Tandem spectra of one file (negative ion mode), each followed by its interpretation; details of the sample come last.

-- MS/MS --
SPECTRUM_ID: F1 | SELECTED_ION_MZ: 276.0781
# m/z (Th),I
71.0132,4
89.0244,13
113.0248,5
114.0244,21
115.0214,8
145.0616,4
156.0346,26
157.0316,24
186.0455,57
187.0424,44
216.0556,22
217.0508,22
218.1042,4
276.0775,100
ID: Neutral losses: C2H4O2 to 216.0556, C6H10O5 to 114.0244.

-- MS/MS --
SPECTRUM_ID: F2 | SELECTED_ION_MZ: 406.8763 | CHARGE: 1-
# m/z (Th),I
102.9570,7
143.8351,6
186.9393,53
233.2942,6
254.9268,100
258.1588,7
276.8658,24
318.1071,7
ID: Reads as inorganic or metal-containing ion. Estimated probability 0.80.

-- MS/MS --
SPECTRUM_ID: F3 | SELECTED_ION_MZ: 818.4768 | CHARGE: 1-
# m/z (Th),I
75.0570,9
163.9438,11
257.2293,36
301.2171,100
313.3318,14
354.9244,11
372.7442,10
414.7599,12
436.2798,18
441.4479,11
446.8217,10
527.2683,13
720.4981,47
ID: Neutral losses: H3PO4 to 720.4981.

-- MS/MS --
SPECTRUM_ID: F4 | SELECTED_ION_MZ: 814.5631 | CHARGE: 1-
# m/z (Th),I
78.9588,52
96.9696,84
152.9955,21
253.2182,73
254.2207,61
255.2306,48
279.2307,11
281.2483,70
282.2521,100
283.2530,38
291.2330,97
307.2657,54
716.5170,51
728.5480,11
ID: Tentative composition C44H81NO10P-. Estimated probability 0.56.
Annotated peaks: m/z 716.5170 C43H73O6P-• | m/z 307.2657 C20H35O2- | m/z 291.2330 C19H31O2- | m/z 281.2483 C18H33O2- | m/z 253.2182 C16H29O2- | m/z 152.9955 C3H6O5P- | m/z 96.9696 H2O4P- | m/z 78.9588 O3P-

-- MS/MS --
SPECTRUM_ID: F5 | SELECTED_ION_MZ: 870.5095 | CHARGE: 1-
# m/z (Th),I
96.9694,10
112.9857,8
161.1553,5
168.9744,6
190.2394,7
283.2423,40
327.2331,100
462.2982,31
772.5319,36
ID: Neutral losses: H3PO4 to 772.5319.

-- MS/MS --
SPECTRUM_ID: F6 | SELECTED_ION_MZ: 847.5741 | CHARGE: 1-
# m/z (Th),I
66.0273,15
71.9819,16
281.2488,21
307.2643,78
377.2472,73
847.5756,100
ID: Likely the lipid PI O-36:2 (C45H85O12P, [M-H]-). Estimated probability 0.78.
Annotated peaks: m/z 847.5756 C45H84O12P- (precursor) | m/z 307.2643 C20H35O2- | m/z 281.2488 C18H33O2-

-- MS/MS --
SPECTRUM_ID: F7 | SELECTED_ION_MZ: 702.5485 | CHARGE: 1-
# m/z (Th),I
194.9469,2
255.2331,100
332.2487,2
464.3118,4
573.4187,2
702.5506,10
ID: Likely the lipid PE O-34:1 (C39H78NO7P, [M-H]-). Estimated probability 0.82.
Annotated peaks: m/z 702.5506 C39H77NO7P- (precursor) | m/z 255.2331 C16H31O2-

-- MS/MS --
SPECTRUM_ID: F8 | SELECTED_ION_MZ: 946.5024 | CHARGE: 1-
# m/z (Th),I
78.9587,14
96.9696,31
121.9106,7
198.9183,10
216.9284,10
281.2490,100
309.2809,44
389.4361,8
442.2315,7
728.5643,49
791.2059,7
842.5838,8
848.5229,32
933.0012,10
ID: Neutral losses: H3PO4 to 848.5229.

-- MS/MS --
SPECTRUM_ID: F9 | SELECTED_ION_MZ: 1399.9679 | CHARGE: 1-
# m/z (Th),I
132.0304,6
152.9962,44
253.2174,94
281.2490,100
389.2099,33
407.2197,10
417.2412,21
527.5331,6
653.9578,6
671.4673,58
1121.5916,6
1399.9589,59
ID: Tentative composition C77H141O17P2-. This scan alone may not settle the call. Estimated probability 0.71.
Annotated peaks: m/z 1399.9589 C77H141O17P2- (precursor) | m/z 417.2412 C21H38O6P- | m/z 407.2197 C19H36O7P- | m/z 389.2099 C19H34O6P- | m/z 281.2490 C18H33O2- | m/z 253.2174 C16H29O2- | m/z 152.9962 C3H6O5P-

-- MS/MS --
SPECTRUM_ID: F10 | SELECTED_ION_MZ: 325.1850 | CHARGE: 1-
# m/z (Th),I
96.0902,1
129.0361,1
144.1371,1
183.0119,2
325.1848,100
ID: Tentative composition C18H29O3S-. Estimated probability 0.54.
Candidates for C18H30O3S [M-H]-, with the chance of each: 30% Dodecylbenzenesulfonic acid, CCCCCCCCCCCCc1ccc(S(=O)(=O)O)cc1 | 3% 2-dodecylbenzenesulfonic acid, CCCCCCCCCCCCc1ccccc1S(=O)(=O)O | 67% not listed
Annotated peaks: m/z 325.1848 C18H29O3S- (precursor) | m/z 183.0119 C8H7O3S-

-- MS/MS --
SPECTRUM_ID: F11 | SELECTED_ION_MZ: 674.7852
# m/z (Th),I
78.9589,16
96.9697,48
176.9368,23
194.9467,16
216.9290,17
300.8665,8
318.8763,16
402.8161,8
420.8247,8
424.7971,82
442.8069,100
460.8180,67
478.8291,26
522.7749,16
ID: Reads as inorganic or metal-containing ion. Estimated probability 0.80.

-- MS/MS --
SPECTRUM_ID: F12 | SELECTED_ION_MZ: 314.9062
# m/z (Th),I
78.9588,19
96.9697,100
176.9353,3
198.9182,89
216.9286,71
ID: Reads as inorganic or metal-containing ion. Estimated probability 0.80.

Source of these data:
Species: Homo sapiens
Acquired on: Thermo Q Exactive Orbitrap
Sample: method: negative polarity, reversed-phase C18; strain: LNCaP AI; material: LNCaP AI cells; extract: butanol-methanol (1:1); chromatography: Reversed phase; Acquity CSH C18 (100 x 2.1mm, 1.7um)
Title: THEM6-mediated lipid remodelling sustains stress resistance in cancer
